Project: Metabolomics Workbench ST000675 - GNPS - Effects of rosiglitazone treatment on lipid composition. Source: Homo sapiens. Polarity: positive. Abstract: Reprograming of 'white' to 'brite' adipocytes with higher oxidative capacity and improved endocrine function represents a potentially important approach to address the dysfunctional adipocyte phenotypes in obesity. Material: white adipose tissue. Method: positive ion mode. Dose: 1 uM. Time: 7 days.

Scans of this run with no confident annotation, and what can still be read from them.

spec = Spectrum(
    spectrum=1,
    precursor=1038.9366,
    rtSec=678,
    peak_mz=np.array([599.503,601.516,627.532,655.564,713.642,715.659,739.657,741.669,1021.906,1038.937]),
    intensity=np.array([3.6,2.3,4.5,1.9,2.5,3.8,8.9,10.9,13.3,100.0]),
    ion=["C39H67O4+","C39H69O4+","C41H71O4+","C43H75O4+","C47H85O4+","C47H87O4+","C49H87O4+","","","C67H124NO6+ precursor"]
)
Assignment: The ion is C67H124NO6+. Class: Glycerolipids. (p = 0.93)

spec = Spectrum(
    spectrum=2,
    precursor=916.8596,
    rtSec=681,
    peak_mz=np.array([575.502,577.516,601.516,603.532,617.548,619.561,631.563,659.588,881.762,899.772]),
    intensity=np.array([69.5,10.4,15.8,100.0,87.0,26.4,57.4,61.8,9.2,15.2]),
    ion=["C37H67O4+","C37H69O4+","","C39H71O4+","C40H73O4+","","C41H75O4+","","",""]
)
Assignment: Best ion formula, uncertain: C59H114NO5+. Class: Glycerolipids. (p = 0.80)

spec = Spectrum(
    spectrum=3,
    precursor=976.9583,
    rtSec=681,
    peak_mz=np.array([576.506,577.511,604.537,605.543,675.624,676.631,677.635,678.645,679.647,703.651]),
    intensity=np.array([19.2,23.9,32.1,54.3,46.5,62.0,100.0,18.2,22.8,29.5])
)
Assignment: Best ion formula, uncertain: C63H126NO5+.

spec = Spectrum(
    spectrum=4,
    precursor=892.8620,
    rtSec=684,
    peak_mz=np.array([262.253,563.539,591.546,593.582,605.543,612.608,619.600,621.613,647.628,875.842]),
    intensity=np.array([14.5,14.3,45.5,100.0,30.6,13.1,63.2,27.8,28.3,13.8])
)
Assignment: The ion is C57H114NO5+.

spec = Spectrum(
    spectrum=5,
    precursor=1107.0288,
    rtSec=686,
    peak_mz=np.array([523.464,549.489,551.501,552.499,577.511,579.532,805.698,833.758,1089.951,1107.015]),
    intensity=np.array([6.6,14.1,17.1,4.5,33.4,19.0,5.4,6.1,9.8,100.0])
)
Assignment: Best ion formula, uncertain: C69H136NO8+.

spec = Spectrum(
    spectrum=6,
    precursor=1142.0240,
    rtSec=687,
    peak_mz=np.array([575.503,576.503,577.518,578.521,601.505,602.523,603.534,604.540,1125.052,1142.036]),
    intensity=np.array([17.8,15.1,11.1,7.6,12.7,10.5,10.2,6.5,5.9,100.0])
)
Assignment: The ion is C73H137O8+. Another ion of the same compound would help confirm this.

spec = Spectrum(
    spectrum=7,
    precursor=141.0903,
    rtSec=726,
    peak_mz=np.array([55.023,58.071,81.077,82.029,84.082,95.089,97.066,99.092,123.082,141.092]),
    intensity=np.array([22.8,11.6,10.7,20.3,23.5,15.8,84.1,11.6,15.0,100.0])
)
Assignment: Neutral losses: H2O to 123.082. Small ions: 99.092 C5H11N2+, 97.066 C6H9O+, 84.082 C5H10N+, 82.029 C4H4NO+. Formula: undetermined. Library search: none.

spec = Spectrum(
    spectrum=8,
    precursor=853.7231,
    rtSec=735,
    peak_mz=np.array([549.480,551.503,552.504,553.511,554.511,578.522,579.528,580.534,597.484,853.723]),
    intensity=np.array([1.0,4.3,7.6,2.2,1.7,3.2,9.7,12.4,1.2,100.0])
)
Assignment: The ion is C53H98NaO6+. Another ion of the same compound would help confirm this.

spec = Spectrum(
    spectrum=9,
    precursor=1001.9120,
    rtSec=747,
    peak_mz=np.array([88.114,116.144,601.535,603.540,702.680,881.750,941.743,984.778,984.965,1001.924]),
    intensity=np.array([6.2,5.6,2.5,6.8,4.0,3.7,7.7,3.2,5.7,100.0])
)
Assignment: Small ions: 116.144 C7H18N+. Formula: undetermined. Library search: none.

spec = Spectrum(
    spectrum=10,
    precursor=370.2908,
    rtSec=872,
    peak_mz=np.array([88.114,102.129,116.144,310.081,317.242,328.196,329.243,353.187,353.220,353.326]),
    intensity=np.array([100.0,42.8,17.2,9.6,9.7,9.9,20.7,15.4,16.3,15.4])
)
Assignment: Small ions: 116.144 C7H18N+, 102.129 C6H16N+. Formula: undetermined. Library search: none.

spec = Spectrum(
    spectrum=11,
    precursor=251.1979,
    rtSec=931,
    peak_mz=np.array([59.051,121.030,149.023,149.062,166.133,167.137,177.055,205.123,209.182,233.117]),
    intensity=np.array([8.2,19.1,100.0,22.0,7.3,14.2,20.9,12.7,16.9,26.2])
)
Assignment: Best ion formula, uncertain: C16H27O2+. The call may need more than this one scan. Much of the strong signal is not assigned to this ion.

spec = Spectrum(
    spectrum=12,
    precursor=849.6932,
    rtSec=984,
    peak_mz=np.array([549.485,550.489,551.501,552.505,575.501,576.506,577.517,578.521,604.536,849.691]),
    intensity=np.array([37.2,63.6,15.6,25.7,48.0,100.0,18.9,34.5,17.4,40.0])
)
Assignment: Best ion formula, uncertain: C53H94NaO6+.

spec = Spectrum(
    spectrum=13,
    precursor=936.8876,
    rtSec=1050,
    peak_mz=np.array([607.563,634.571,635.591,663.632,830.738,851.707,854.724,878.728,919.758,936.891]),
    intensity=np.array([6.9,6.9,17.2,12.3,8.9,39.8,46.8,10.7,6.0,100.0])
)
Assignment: The ion is C59H118NO6+.

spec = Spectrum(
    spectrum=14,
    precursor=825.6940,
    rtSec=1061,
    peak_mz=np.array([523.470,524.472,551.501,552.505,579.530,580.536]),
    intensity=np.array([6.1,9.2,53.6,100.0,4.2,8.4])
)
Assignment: Best ion formula, uncertain: C53H93O6+.

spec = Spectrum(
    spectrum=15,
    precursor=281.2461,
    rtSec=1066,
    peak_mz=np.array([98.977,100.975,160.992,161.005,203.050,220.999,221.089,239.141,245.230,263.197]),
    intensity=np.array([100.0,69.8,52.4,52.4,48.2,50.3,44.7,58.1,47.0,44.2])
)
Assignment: Formula: undetermined. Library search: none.
